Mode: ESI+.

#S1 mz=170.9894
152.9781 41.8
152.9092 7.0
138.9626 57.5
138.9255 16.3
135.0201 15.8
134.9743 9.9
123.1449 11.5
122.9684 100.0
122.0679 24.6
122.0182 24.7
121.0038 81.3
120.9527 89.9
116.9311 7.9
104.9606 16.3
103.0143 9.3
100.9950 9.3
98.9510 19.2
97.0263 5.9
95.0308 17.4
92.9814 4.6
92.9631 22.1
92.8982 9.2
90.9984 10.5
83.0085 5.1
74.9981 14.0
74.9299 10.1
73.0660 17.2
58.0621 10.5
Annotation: Reads as inorganic or metal-containing ion. Confidence 0.80. Elutes at 350 s.

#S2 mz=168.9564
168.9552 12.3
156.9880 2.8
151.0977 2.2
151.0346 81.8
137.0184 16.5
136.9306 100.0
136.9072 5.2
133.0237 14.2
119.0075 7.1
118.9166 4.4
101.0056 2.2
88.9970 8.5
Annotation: Reads as inorganic or metal-containing ion. This scan alone may not settle the call. Confidence 0.76. Elutes at 354 s.

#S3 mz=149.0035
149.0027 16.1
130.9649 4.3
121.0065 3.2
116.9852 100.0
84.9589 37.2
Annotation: Reads as inorganic or metal-containing ion. Confidence 0.80. Elutes at 359 s.

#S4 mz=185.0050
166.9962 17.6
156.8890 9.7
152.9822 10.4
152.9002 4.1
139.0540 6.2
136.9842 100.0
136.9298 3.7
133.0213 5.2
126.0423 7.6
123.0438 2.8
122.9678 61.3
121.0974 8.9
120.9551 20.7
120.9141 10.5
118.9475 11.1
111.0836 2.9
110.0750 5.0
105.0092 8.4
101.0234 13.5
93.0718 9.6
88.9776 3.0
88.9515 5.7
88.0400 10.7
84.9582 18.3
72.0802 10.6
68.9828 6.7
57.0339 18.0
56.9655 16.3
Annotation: Reads as inorganic or metal-containing ion. This scan alone may not settle the call. Confidence 0.76. Elutes at 360 s.

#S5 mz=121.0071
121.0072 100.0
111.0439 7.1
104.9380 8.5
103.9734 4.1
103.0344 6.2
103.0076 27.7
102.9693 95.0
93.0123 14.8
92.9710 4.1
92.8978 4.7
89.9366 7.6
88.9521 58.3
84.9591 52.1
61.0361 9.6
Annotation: Reads as inorganic or metal-containing ion. Confidence 0.80. Elutes at 364 s.

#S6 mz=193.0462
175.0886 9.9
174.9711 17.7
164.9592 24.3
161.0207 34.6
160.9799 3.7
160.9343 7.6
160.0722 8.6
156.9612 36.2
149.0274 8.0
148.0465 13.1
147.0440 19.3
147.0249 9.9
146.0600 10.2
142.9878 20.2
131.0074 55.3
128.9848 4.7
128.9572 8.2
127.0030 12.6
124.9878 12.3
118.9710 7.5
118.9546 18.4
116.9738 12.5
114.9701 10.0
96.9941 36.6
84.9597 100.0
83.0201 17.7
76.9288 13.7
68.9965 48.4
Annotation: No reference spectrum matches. Formula: undetermined. Precursor loses CH4O to 161.0207. Elutes at 364 s.

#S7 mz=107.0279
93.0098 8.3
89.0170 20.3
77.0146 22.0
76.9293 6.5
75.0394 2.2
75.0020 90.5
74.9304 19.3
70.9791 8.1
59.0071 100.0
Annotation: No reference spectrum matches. Formula: undetermined. Precursor loses H2O to 89.0170, CH4O to 75.0020. Elutes at 364 s.

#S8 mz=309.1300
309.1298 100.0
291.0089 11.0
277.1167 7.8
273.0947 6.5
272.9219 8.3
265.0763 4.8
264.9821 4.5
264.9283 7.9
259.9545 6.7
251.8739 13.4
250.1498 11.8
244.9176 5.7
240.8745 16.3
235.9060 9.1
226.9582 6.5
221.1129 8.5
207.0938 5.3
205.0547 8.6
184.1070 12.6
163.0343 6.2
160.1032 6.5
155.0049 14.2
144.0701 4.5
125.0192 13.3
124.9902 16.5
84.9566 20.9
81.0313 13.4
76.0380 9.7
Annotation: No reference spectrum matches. Formula: undetermined. Elutes at 368 s.

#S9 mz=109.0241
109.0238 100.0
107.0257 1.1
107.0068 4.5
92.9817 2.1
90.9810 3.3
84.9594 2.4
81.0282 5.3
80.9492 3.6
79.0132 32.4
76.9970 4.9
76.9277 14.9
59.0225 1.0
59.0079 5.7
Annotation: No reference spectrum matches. Formula: undetermined. Precursor loses CO to 81.0282, CH2O to 79.0132, CH4O to 76.9970. Elutes at 369 s.

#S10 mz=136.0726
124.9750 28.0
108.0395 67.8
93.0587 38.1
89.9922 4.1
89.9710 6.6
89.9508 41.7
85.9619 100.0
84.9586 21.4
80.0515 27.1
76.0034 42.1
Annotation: Composition C6H11NNaO+; not identified further. Another ion of the same compound would help confirm this. Much of the strong signal is not assigned to this ion. Elutes at 370 s.

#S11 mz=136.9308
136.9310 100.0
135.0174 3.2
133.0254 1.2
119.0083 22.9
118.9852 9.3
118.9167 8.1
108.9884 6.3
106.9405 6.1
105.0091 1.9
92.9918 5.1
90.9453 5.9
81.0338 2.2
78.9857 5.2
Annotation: Reads as inorganic or metal-containing ion. This scan alone may not settle the call. Confidence 0.62. Elutes at 373 s.

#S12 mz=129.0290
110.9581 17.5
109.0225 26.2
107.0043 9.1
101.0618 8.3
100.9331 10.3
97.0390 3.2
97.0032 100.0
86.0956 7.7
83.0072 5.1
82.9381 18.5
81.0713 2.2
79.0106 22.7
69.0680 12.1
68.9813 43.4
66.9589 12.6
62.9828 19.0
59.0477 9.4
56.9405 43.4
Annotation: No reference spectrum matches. Formula: undetermined. Precursor loses HF to 109.0225, CH4O to 97.0032. Elutes at 374 s.

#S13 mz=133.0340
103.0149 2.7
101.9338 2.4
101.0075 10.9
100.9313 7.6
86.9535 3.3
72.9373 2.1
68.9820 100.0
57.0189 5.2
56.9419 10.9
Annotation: Probably not a sample metabolite as such: magnesium adduct ion, MgC3H9O4+. Confidence 0.74. Elutes at 375 s.

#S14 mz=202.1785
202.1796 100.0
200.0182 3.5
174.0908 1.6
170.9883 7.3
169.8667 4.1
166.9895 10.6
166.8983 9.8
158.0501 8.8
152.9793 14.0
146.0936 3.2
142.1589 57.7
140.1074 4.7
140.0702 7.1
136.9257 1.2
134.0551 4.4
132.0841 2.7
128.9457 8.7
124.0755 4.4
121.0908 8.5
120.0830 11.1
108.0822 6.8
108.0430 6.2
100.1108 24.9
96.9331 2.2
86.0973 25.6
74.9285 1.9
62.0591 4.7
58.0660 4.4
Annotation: Likely formula C11H23NO2 ([M+H]+, ion C11H24NO2+). Likely class: Carboxylic acids and derivatives. Confidence 0.81. Elutes at 376 s.
Peak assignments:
202.1796 = C11H24NO2+ (precursor)
142.1589 = C9H20N+ (loss of C2H4O2)
140.1074 = C8H14NO+ (loss of C3H10O)
100.1108 = C6H14N+
86.0973 = C5H12N+
62.0591 = C2H8NO+
58.0660 = C3H8N+
Possible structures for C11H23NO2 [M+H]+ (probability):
0.15 methyl 2-(butylamino)-3-methylpentanoate, CCCCNC(C(=O)OC)C(C)CC
0.85 none of these

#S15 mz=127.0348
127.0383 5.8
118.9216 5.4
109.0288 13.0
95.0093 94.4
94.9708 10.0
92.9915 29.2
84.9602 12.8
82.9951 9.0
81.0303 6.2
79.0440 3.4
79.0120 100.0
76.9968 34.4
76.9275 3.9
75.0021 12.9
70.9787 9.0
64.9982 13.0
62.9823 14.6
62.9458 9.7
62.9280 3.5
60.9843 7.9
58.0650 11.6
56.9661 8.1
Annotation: Probably not a sample metabolite as such: magnesium adduct ion, MgC3H7N2O2+. Confidence 0.71. Elutes at 377 s.

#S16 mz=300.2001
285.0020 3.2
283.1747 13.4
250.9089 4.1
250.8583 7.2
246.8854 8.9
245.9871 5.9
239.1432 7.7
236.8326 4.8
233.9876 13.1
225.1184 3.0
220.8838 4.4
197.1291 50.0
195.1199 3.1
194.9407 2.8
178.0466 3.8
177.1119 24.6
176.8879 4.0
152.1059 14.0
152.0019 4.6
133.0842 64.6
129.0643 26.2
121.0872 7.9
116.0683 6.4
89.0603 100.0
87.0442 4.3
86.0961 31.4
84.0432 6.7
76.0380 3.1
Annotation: Composition C12H30NO7+; not identified further. Elutes at 380 s.

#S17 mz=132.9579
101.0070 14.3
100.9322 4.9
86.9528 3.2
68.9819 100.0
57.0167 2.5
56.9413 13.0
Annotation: Reads as inorganic or metal-containing ion. Confidence 0.80. Elutes at 381 s.

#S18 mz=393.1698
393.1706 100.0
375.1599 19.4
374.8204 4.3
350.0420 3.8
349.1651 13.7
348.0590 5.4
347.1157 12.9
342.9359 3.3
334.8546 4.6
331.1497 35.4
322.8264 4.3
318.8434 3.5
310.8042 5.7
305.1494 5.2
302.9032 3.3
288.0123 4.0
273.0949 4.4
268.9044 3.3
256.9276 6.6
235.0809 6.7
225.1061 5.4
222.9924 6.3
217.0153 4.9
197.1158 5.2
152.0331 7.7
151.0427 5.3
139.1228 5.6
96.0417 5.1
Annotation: Tentative composition C24H25O5+. This scan alone may not settle the call. Elutes at 383 s.

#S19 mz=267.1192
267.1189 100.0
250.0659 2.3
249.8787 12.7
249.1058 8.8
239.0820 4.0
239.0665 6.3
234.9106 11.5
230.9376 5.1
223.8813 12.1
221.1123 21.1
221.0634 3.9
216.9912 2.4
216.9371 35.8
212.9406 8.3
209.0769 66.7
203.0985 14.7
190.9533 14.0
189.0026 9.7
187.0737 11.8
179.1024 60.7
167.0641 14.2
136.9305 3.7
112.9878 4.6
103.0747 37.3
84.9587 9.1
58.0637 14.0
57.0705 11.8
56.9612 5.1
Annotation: Tentative composition C12H20NaO5+. This scan alone may not settle the call. Elutes at 383 s.

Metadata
Organism: Mus musculus
Instrument: 6545 Q-TOF LC/MS
Run details: treatment: ARDS, engineered EVs (IL10); extract: chloroform-methanol-water (1:3:1); material: bronchoalveolar lavage fluid; latitude and longitude as deposited: 40.00 N, 83.02 W; health: ARDS
Study: Untargeted metabolomics of mice BALF (treatment of ARDS with EVs) (POS mode 1E4 1E3)
Accession: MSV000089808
